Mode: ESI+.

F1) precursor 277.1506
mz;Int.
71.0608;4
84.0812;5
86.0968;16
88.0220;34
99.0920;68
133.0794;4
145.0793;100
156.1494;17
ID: Ion formula probably C13H22N2NaO3+. This ion alone may not settle the call. Some main peaks are unassigned, so the spectrum may be mixed. Retention time: 418 s.

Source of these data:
Source given for the study: environmental samples
Method: carboxylic derivatization
Title: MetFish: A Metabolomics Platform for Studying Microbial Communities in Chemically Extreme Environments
